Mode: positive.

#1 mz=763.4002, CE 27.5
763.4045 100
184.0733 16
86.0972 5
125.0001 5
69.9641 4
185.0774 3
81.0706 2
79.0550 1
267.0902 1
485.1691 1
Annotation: Unassigned.

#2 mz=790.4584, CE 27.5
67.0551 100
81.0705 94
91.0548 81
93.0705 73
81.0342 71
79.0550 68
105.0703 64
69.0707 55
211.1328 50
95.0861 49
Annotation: By mass alone: 105.0703 C8H9+, 95.0861 C7H11+, 93.0705 C7H9+, 91.0548 C7H7+. Possible markers: 91.0548 (benzyl or tropylium).

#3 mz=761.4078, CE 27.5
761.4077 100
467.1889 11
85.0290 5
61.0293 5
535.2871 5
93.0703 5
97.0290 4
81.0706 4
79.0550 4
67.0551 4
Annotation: By mass alone: 97.0290 C5H5O2+, 93.0703 C7H9+, 85.0290 C4H5O2+.

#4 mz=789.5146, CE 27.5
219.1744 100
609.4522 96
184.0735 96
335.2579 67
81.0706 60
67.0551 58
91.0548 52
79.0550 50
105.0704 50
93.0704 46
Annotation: Precursor loses C6H12O6 to 609.4522. By mass alone: 105.0704 C8H9+, 93.0704 C7H9+, 91.0548 C7H7+. Possible markers: 91.0548 (benzyl or tropylium).

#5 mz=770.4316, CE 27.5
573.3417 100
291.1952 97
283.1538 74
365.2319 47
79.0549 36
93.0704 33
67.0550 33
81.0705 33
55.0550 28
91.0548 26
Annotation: C39H64NO14+; most likely C39H60O14 as [M+NH4]+. No structure assigned.
Fragment ions: 291.1952 C18H27O3+ | 283.1538 C15H23O5+ | 93.0704 C7H9+ | 91.0548 C7H7+ | 81.0705 C6H9+ | 79.0549 C6H7+ | 67.0550 C5H7+ | 55.0550 C4H7+

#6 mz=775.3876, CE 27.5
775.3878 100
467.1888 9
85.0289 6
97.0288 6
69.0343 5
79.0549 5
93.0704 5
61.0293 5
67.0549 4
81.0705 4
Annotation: By mass alone: 97.0288 C5H5O2+, 93.0704 C7H9+, 85.0289 C4H5O2+, 81.0705 C6H9+.

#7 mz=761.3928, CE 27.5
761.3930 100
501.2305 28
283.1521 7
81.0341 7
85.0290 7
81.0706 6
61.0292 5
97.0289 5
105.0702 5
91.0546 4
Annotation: C35H62NaO16+; most likely C35H62O16 as [M+Na]+. No structure assigned.
Fragment ions: 761.3930 precursor | 501.2305 C22H38NaO11+ | 283.1521 C13H24NaO5+ | 105.0702 C8H9+ | 97.0289 C5H5O2+ | 91.0546 C7H7+ | 85.0290 C4H5O2+ | 81.0706 C6H9+ | 81.0341 C5H5O+ | 61.0292 C2H5O2+

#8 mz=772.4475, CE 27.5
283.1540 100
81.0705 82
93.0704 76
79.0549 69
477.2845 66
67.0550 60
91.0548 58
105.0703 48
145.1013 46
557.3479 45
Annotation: C39H66NO14+; most likely C39H62O14 as [M+NH4]+. No structure assigned.
Fragment ions: 477.2845 C27H41O7+ | 283.1540 C15H23O5+ | 145.1013 C11H13+ | 105.0703 C8H9+ | 93.0704 C7H9+ | 91.0548 C7H7+ | 81.0705 C6H9+ | 79.0549 C6H7+ | 67.0550 C5H7+

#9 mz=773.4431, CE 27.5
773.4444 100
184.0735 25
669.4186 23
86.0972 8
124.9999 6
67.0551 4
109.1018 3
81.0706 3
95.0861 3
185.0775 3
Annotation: By mass alone: 109.1018 C8H13+, 95.0861 C7H11+.

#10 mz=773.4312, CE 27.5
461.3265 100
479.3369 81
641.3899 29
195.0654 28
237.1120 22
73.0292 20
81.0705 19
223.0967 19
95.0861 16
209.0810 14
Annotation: Tentative composition C39H65O15+.
Fragment ions: 641.3899 C34H57O11+ | 479.3369 C28H47O6+ | 461.3265 C28H45O5+ | 237.1120 C13H17O4+ | 223.0967 C12H15O4+ | 209.0810 C11H13O4+ | 195.0654 C10H11O4+ | 95.0861 C7H11+ | 81.0705 C6H9+ | 73.0292 C3H5O2+

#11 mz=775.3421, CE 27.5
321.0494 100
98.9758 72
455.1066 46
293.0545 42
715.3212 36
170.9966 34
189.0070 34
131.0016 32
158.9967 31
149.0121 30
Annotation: Precursor loses C2H4O2 to 715.3212.

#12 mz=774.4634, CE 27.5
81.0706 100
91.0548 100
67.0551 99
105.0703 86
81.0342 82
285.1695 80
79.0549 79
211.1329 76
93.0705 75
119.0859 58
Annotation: C39H68NO14+; most likely C39H64O14 as [M+NH4]+. No structure assigned.
Fragment ions: 285.1695 C15H25O5+ | 211.1329 C12H19O3+ | 119.0859 C9H11+ | 105.0703 C8H9+ | 93.0705 C7H9+ | 91.0548 C7H7+ | 81.0706 C6H9+ | 81.0342 C5H5O+ | 79.0549 C6H7+ | 67.0551 C5H7+

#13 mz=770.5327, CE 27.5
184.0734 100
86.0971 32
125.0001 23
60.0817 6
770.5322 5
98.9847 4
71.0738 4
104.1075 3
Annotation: Tentatively the lipid PC 34:4;O (C42H76NO9P, [M+H]+).
Fragment ions: 770.5322 precursor | 184.0734 C5H15NO4P+ | 125.0001 C2H6O4P+ | 86.0971 C5H12N+ | 60.0817 C3H10N+

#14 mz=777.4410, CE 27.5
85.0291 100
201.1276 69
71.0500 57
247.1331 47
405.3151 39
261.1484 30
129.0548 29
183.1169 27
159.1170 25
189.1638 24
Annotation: By mass alone: 159.1170 C12H15+, 129.0548 C6H9O3+, 85.0291 C4H5O2+.

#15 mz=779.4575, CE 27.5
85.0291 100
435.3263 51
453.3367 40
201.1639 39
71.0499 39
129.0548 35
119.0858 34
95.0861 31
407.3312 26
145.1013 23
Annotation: C42H67O13+; most likely C42H66O13 as [M+H]+. No structure assigned.
Fragment ions: 453.3367 C30H45O3+ | 435.3263 C30H43O2+ | 407.3312 C29H43O+ | 201.1639 C15H21+ | 145.1013 C11H13+ | 129.0548 C6H9O3+ | 119.0858 C9H11+ | 95.0861 C7H11+ | 85.0291 C4H5O2+ | 71.0499 C4H7O+

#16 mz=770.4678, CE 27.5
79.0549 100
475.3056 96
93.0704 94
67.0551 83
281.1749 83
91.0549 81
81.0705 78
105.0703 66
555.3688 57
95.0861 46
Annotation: By mass alone: 105.0703 C8H9+, 95.0861 C7H11+, 93.0704 C7H9+, 91.0549 C7H7+. Possible markers: 91.0549 (benzyl or tropylium).

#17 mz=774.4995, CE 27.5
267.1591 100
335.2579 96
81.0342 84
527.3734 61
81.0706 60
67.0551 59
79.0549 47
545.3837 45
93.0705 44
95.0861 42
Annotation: By mass alone: 95.0861 C7H11+, 93.0705 C7H9+.

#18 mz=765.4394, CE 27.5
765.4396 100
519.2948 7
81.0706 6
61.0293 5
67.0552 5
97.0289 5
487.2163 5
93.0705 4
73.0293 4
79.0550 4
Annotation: C39H66NaO13+; most likely C39H66O13 as [M+Na]+. No structure assigned.
Fragment ions: 765.4396 precursor | 487.2163 C21H36NaO11+ | 97.0289 C5H5O2+ | 93.0705 C7H9+ | 81.0706 C6H9+ | 79.0550 C6H7+ | 73.0293 C3H5O2+ | 67.0552 C5H7+ | 61.0293 C2H5O2+

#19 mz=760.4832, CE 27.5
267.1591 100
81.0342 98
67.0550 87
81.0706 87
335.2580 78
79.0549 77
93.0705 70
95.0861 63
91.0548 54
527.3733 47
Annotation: By mass alone: 95.0861 C7H11+, 93.0705 C7H9+, 91.0548 C7H7+. Possible markers: 91.0548 (benzyl or tropylium).

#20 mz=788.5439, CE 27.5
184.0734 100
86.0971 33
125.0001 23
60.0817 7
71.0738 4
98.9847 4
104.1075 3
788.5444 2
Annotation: Probably PS 36:2, C42H78NO10P, as [M+H]+.
Fragment ions: 788.5444 precursor | 184.0734 C5H15NO4P+ | 125.0001 C2H6O4P+ | 86.0971 C5H12N+ | 60.0817 C3H10N+

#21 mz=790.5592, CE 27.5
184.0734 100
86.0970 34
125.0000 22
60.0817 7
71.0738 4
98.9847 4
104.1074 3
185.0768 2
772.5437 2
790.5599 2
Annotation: Tentatively the lipid PC 34:2;O2 (C42H80NO10P, [M+H]+).
Fragment ions: 790.5599 precursor | 184.0734 C5H15NO4P+ | 125.0000 C2H6O4P+ | 86.0970 C5H12N+ | 60.0817 C3H10N+

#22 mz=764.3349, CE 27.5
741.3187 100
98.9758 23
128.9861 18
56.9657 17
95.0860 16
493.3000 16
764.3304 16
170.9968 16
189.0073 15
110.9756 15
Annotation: By mass alone: 95.0860 C7H11+.

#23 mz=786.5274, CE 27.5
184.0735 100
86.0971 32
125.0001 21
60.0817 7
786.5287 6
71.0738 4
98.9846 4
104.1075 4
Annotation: Probably PC 34:4;O2, C42H76NO10P, as [M+H]+.
Fragment ions: 786.5287 precursor | 184.0735 C5H15NO4P+ | 125.0001 C2H6O4P+ | 86.0971 C5H12N+ | 60.0817 C3H10N+

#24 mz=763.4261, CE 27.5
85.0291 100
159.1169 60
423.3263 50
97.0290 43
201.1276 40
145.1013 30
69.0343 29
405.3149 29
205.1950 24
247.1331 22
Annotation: Tentative composition C41H63O13+.
Fragment ions: 423.3263 C29H43O2+ | 405.3149 C29H41O+ | 247.1331 C15H19O3+ | 205.1950 C15H25+ | 201.1276 C14H17O+ | 159.1169 C12H15+ | 145.1013 C11H13+ | 97.0290 C5H5O2+ | 85.0291 C4H5O2+ | 69.0343 C4H5O+

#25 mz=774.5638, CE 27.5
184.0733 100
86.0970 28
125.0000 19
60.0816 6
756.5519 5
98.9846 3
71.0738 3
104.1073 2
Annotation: C42H81NO9P+; most likely C42H80NO9P as [M+H]+. No structure assigned. Class: Glycerophospholipids.
Fragment ions: 184.0733 C5H15NO4P+ | 125.0000 C2H6O4P+ | 86.0970 C5H12N+ | 60.0816 C3H10N+

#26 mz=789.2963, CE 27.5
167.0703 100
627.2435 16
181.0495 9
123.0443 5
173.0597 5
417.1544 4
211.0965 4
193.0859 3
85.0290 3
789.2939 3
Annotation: C39H49O17+; most likely C39H48O17 as [M+H]+. No structure assigned.
Fragment ions: 789.2939 precursor | 627.2435 C33H39O12+ | 417.1544 C22H25O8+ | 211.0965 C11H15O4+ | 181.0495 C9H9O4+ | 173.0597 C11H9O2+ | 167.0703 C9H11O3+ | 123.0443 C7H7O2+

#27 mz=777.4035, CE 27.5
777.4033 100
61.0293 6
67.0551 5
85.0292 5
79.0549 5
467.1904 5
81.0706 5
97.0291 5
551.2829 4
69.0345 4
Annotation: By mass alone: 97.0291 C5H5O2+.

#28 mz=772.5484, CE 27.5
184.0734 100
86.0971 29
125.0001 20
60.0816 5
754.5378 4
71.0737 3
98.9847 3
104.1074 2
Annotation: Probably PC 34:3;O, C42H78NO9P, as [M+H]+.
Fragment ions: 184.0734 C5H15NO4P+ | 125.0001 C2H6O4P+ | 86.0971 C5H12N+ | 60.0816 C3H10N+

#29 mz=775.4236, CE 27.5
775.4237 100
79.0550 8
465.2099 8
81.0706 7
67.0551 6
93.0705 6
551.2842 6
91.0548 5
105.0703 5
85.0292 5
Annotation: By mass alone: 105.0703 C8H9+, 93.0705 C7H9+, 91.0548 C7H7+. Possible markers: 91.0548 (benzyl or tropylium).

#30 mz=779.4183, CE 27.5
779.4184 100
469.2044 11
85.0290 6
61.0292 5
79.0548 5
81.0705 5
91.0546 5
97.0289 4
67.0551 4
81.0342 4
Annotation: By mass alone: 97.0289 C5H5O2+, 91.0546 C7H7+, 85.0290 C4H5O2+, 81.0705 C6H9+, 79.0548 C6H7+. Possible markers: 91.0546 (benzyl or tropylium).

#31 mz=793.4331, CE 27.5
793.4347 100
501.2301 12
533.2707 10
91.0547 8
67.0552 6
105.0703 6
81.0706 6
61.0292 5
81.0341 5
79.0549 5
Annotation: By mass alone: 105.0703 C8H9+, 91.0547 C7H7+. Possible markers: 91.0547 (benzyl or tropylium).

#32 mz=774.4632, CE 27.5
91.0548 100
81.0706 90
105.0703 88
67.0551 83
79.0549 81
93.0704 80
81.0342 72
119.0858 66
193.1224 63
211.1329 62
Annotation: C39H68NO14+; most likely C39H64O14 as [M+NH4]+. No structure assigned.
Fragment ions: 211.1329 C12H19O3+ | 193.1224 C12H17O2+ | 119.0858 C9H11+ | 105.0703 C8H9+ | 93.0704 C7H9+ | 91.0548 C7H7+ | 81.0706 C6H9+ | 81.0342 C5H5O+ | 79.0549 C6H7+ | 67.0551 C5H7+

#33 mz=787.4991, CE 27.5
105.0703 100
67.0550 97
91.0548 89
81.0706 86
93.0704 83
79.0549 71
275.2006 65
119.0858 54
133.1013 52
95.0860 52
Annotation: By mass alone: 133.1013 C10H13+, 119.0858 C9H11+, 105.0703 C8H9+, 95.0860 C7H11+, 93.0704 C7H9+, 91.0548 C7H7+. Possible markers: 91.0548 (benzyl or tropylium).

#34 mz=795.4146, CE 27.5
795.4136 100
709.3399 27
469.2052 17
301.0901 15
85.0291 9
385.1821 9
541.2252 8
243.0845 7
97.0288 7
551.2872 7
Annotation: C39H64NaO15+; most likely C39H64O15 as [M+Na]+. No structure assigned.
Fragment ions: 795.4136 precursor | 551.2872 C29H43O10+ | 541.2252 C24H38NaO12+ | 469.2052 C21H34NaO10+ | 301.0901 C11H18NaO8+ | 243.0845 C9H16NaO6+ | 97.0288 C5H5O2+ | 85.0291 C4H5O2+

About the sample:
Organism listed for the study: Ilex latifolia
Mass spectrometer: Q Exactive
Dataset: Reference metabolome of Ilex latifolia, several tissues, redundant spectra removed
